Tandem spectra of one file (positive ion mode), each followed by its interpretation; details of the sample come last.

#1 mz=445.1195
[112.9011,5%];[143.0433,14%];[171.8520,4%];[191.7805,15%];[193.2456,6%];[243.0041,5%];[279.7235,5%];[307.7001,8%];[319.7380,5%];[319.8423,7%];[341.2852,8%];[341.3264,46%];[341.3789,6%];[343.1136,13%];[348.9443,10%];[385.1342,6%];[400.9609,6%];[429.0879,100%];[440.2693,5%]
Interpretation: Likely siloxane background ion. A better scan would help confirm this. Retention 10 s.

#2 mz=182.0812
[136.0753,28%] [C8H10NO+ loss of CH2O2];[143.0338,5%];[165.0541,100%] [C9H9O3+ loss of NH3]
Interpretation: Tentatively Tyrosine, NC(Cc1ccc(O)cc1)C(=O)O (C9H11NO3, [M+H]+). Retention 64 s.
Ranked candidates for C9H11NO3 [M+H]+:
  Tyrosine, NC(Cc1ccc(O)cc1)C(=O)O: 61%
  2-[(2-hydroxyphenyl)methylamino]acetic acid, O=C(O)CNCc1ccccc1O: 5%
  not listed: 34%

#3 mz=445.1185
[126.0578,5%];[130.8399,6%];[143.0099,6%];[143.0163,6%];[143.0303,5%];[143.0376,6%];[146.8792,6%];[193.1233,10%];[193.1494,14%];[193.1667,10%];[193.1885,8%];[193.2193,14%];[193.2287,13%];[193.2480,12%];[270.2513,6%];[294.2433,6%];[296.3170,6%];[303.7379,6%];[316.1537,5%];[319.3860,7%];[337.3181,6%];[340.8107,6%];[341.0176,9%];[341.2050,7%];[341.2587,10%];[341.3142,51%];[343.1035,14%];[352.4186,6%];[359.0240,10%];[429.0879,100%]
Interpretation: Likely siloxane background ion. A better scan would help confirm this. Retention 75 s.

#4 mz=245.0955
[70.9210,5%];[143.0398,8%];[168.1378,3%];[170.9867,3%];[181.0967,100%] [C9H13N2O2+ loss of CH4OS];[191.7764,8%];[193.2133,5%];[193.2301,6%];[227.0835,5%] [C10H15N2O2S+ loss of H2O]
Interpretation: Likely formula C10H16N2O3S ([M+H]+, ion C10H17N2O3S+). A better scan would help confirm this. Retention 125 s.

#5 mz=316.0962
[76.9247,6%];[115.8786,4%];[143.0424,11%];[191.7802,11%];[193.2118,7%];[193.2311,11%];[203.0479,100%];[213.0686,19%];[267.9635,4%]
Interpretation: Candidate ion formulas, none certain: C20H14NO3+ (score 0.42, explains 43%). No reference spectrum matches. Retention 134 s.

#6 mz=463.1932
[143.0341,3%];[191.1038,31%] [C10H16NaO2+];[193.2288,5%];[193.2475,6%];[283.3309,3%];[284.0755,3%];[287.1610,100%] [C16H24NaO3+ loss of C6H8O6];[341.2297,3%];[341.3399,20%];[343.1083,7%]
Interpretation: Ion formula probably C22H32NaO9+. Retention 256 s.

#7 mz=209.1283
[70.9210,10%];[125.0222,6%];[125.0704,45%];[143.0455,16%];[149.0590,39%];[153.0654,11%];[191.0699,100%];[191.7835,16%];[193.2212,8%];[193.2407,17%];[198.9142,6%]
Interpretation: Ion formula probably C11H17N2O2+. Much of the strong signal is not assigned to this ion. Retention 258 s.

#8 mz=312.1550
[143.0019,6%];[170.9831,9%];[173.0905,6%];[185.9237,6%];[191.7730,8%];[193.2303,9%];[197.1302,8%];[201.1230,25%] [C9H17N2O3+ loss of C5H5NO2];[213.1053,6%];[225.1229,100%] [C11H17N2O3+ loss of C3H5NO2]
Interpretation: Ion formula probably C14H22N3O5+. Retention 261 s.

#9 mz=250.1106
[70.9209,9%];[120.1079,7%];[122.0269,10%] [C3H8NO2S+ loss of C7H12O2];[142.9828,4%];[143.0231,6%];[143.0286,5%];[164.0371,100%] [C5H10NO3S+ loss of C5H10O];[189.1389,5%];[193.2070,9%];[193.2293,11%];[200.9902,5%];[203.1440,5%];[240.1745,6%];[241.0466,5%]
Interpretation: Likely formula C10H19NO4S ([M+H]+, ion C10H20NO4S+). Retention 275 s.

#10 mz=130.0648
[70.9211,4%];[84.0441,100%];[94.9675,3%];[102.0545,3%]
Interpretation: Ion formula probably C9H8N+. Possibly formed in the source. Much of the strong signal is not assigned to this ion. Retention 314 s.

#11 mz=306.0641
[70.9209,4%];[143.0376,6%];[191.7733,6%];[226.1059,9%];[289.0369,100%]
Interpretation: Precursor loses NH3 to 289.0369. Candidate ion formulas, none certain: C11H14ClFN3O4+ (score 0.20, explains 51%). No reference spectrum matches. Retention 315 s.

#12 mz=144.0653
[70.9211,8%];[78.0408,5%];[79.9472,4%];[84.0440,100%] [C4H6NO+ loss of C2H4O2];[112.1505,4%];[116.0703,31%] [C5H10NO2+ loss of CO]
Interpretation: Tentatively Methyl L-pyroglutamate, COC(=O)C1CCC(O)=N1 (C6H9NO3, [M+H]+). Retention 348 s.
Ranked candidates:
  Methyl L-pyroglutamate, COC(=O)C1CCC(O)=N1 as [M+H]+: 57%
  Glutamic acid gamma methyl ester, COC(=O)CCC(N)C(=O)O as [M+H-H2O]+: 4%
  not listed: 39%

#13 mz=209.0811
[70.9209,4%];[86.9107,4%];[92.0594,3%];[143.0182,4%];[143.0291,11%];[168.1255,5%];[191.0696,100%] [C11H11O3+ loss of H2O];[191.1059,8%];[191.1420,4%];[202.2258,4%]
Interpretation: Likely formula C11H12O4 ([M+H]+, ion C11H13O4+). Retention 354 s.
Ranked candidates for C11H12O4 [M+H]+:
  3,4-Dimethoxycinnamic acid, COc1ccc(C=CC(=O)O)cc1OC: 34%
  not listed: 66%

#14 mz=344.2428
[81.0699,6%] [C6H9+];[85.0280,7%] [C4H5O2+];[105.0697,14%] [C8H9+];[107.0858,5%] [C8H11+];[108.9433,3%];[119.0855,10%] [C9H11+];[121.1009,12%] [C9H13+];[123.1165,51%] [C9H15+];[137.1325,11%] [C10H17+];[143.0400,9%];[144.1008,3%];[147.1164,98%] [C11H15+ loss of C7H19NO5];[157.0494,9%] [C7H9O4+ loss of C11H25NO];[165.1271,100%] [C11H17O+ loss of C7H17NO4];[168.1228,7%];[170.9723,3%];[173.0779,4%];[183.1357,8%];[191.7766,12%];[193.1460,4%];[193.1702,6%];[193.2044,9%];[231.1364,7%];[262.0016,4%];[262.7212,3%];[267.1585,97%] [C15H23O4+ loss of C3H11NO];[307.6925,5%];[312.8487,4%];[319.2594,4%];[319.3001,3%];[341.2852,7%];[341.3393,27%]
Interpretation: Ion formula probably C18H34NO5+. Retention 362 s.

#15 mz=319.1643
[143.0286,4%];[193.2063,4%];[193.2443,4%];[257.1643,23%] [C16H21N2O+ loss of CH2O3];[262.7066,4%];[275.1504,6%];[283.1439,12%] [C17H19N2O2+ loss of 2 H2O];[301.1541,100%] [C17H21N2O3+ loss of H2O]
Interpretation: Ion formula probably C17H23N2O4+. Retention 367 s.
Ranked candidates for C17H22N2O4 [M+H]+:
  CCc1c(Cc2[nH]c(C(=O)O)c(C)c2CC)[nH]c(C(=O)O)c1C: 15%
  Cc1[nH]c(C(=O)O)c(C)c1CCCc1c(C)[nH]c(C(=O)O)c1C: 4%
  not listed: 81%

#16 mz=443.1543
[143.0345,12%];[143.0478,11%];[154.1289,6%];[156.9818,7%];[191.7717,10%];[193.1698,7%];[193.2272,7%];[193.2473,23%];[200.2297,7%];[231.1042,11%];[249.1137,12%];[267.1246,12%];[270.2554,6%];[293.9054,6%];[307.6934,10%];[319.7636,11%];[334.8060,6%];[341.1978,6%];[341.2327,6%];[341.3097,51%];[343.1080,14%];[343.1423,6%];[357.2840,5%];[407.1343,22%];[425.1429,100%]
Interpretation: Ion formula probably C20H27O11+. Another ion of the same compound would help confirm this. Retention 377 s.

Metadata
Sample origin: Homo sapiens
MS platform: LTQ Orbitrap
This injection: time: 60 min; method: positive ionization, DDA, LTQ Orbitrap; material: urine; treatment: bilberry (Vaccinium myrtillus) supplement
Dataset: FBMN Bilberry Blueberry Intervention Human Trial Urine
